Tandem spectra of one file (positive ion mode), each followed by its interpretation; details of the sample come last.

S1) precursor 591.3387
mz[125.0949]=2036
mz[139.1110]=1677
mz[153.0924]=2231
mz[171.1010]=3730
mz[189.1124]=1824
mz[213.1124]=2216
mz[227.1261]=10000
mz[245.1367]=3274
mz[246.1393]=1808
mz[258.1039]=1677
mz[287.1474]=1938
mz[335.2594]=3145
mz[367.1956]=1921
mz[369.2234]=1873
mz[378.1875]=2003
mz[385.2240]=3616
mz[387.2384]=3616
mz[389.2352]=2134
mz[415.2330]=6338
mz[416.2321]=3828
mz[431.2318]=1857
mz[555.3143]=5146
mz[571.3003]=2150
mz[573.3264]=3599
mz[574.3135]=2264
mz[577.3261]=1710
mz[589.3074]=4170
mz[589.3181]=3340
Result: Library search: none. No formula scored well. Neutral losses: NH3 to 574.3135, H2O to 573.3264, 2 H2O to 555.3143. RT 293 s.

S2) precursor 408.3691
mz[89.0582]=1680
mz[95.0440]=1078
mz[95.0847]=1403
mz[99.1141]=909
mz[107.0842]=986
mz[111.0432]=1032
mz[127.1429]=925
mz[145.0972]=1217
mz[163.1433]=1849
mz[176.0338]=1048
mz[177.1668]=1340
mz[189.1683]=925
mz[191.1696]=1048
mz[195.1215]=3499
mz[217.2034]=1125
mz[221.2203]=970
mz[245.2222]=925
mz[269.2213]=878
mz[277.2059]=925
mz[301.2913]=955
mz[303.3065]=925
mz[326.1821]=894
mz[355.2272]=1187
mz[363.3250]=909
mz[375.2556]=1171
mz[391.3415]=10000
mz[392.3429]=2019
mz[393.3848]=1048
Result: Best ion formula, uncertain: C22H50NO5+. RT 463 s.
Structure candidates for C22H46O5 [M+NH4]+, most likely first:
- 2-[2-[2-(2-tetradecoxyethoxy)ethoxy]ethoxy]ethanol, CCCCCCCCCCCCCCOCCOCCOCCOCCO (37%)
- something else (63%)
Annotated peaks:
- 391.3415: C22H47O5+ (loss of NH3)
- 195.1215: C8H19O5+
- 111.0432: C6H7O2+
- 95.0847: C7H11+

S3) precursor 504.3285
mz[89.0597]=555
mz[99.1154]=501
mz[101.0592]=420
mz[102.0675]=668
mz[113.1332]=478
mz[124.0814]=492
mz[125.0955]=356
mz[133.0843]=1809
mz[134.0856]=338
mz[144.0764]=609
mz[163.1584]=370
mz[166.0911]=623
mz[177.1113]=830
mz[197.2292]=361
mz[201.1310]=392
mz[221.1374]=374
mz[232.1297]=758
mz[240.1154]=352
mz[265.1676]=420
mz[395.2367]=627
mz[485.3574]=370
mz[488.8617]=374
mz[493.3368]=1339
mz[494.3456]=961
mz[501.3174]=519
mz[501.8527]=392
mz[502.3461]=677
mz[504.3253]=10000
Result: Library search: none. No formula scored well. By mass alone: 144.0764 C5H10N3O2+, 113.1332 C8H17+, 89.0597 C4H9O2+. RT 443 s.

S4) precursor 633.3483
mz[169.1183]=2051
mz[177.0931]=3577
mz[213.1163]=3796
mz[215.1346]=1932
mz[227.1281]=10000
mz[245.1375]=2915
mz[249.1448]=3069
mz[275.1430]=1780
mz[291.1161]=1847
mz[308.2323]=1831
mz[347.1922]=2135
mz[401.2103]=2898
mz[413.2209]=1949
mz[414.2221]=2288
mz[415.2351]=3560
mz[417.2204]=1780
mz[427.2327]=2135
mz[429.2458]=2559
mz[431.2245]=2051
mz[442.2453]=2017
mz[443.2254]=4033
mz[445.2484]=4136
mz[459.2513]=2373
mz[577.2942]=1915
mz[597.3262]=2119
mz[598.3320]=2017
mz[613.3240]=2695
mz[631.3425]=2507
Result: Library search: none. No formula scored well. Neutral losses: 2 H2O to 597.3262. RT 312 s.

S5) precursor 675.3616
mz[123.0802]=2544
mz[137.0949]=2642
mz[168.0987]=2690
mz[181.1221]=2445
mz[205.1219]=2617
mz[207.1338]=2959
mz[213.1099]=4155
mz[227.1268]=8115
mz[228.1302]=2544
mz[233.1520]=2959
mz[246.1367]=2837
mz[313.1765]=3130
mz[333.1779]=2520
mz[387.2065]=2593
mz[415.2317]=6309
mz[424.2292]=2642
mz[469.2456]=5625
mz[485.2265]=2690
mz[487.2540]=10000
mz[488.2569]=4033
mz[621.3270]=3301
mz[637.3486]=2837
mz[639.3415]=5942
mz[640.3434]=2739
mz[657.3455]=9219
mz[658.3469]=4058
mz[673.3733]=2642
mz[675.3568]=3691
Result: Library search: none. No formula scored well. Neutral losses: 2 H2O to 639.3415, 3 H2O to 621.3270. RT 319 s.

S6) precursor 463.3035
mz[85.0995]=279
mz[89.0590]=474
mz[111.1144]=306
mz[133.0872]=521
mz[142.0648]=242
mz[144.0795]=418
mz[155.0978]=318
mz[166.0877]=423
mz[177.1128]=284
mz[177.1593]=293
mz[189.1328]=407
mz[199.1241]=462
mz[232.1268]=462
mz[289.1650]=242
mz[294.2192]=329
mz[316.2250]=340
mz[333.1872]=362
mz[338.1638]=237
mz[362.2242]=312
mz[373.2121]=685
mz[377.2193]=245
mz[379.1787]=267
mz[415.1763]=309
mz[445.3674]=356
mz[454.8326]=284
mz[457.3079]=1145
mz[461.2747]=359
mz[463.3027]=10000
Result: Best ion formula, uncertain: C25H44NaO6+. Another ion of the same compound would help confirm this. RT 408 s.

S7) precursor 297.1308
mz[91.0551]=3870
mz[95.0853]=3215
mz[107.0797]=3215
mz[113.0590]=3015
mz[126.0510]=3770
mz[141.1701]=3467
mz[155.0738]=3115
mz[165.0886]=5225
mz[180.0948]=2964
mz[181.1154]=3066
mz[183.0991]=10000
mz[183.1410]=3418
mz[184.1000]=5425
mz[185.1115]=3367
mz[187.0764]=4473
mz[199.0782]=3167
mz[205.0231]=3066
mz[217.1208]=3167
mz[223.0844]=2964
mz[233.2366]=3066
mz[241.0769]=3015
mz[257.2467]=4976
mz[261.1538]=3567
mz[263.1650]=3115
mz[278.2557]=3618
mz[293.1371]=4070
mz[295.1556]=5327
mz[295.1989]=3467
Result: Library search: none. No formula scored well. Neutral losses: HCl to 261.1538, C5H8O4 to 165.0886. By mass alone: 95.0853 C7H11+, 91.0551 C7H7+. RT 80 s.

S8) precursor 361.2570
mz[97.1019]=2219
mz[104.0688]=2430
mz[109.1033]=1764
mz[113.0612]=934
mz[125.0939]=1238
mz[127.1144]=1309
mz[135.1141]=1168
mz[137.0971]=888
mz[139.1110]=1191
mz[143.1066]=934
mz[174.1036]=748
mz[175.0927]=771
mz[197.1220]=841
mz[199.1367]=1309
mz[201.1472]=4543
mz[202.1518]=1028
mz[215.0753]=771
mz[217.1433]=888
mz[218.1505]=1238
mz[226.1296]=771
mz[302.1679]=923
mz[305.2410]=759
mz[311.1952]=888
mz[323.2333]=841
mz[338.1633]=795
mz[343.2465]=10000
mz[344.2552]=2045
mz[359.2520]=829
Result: Best ion formula, uncertain: C19H37O6+. A better scan would help confirm this. RT 343 s.
Annotated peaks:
- 343.2465: C19H35O5+ (loss of H2O)
- 217.1433: C11H21O4+ (loss of C8H16O2)
- 201.1472: C11H21O3+ (loss of C8H16O3)
- 143.1066: C8H15O2+
- 139.1110: C9H15O+
- 137.0971: C9H13O+
- 97.1019: C7H13+

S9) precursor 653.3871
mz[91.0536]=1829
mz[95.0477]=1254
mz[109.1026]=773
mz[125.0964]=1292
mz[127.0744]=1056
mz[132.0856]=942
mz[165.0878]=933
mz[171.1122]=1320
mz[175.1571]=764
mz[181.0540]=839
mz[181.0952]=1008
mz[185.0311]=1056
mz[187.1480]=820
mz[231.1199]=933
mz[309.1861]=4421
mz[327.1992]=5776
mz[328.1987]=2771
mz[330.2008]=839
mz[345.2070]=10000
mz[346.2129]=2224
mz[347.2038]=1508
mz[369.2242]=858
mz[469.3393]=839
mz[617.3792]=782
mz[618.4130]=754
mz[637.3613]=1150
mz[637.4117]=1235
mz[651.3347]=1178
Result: Best ion formula, uncertain: C36H61O6S2+. A better scan would help confirm this. RT 365 s.
Annotated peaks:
- 637.3613: C35H57O6S2+ (loss of CH4)
- 369.2242: C24H33OS+
- 347.2038: C21H31O2S+
- 345.2070: C21H29O4+
- 327.1992: C18H31O3S+
- 309.1861: C21H25O2+
- 231.1199: C15H19S+
- 187.1480: C14H19+
- 185.0311: C5H13O3S2+
- 181.0540: C6H13O4S+
- 127.0744: C7H11O2+
- 125.0964: C8H13O+
- 91.0536: C7H7+

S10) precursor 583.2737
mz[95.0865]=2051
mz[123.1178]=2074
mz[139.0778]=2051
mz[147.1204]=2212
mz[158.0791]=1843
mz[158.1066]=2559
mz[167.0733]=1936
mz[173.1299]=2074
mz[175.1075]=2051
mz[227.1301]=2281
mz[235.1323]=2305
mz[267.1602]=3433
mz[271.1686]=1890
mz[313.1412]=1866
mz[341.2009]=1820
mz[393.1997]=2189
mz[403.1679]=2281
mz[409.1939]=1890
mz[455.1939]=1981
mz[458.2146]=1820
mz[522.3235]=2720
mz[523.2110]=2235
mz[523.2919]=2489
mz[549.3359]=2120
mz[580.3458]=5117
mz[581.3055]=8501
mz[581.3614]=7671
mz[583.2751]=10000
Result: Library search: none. No formula scored well. By mass alone: 123.1178 C9H15+, 95.0865 C7H11+. RT 304 s.

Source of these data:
Listed for the study as a whole: Homo sapiens, environmental samples
Mass spectrometer: maXis
Preparation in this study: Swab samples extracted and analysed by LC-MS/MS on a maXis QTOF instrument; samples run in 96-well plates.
Sample metadata: material: house floor surface
Title: Amazon skin and environmental samples
Repository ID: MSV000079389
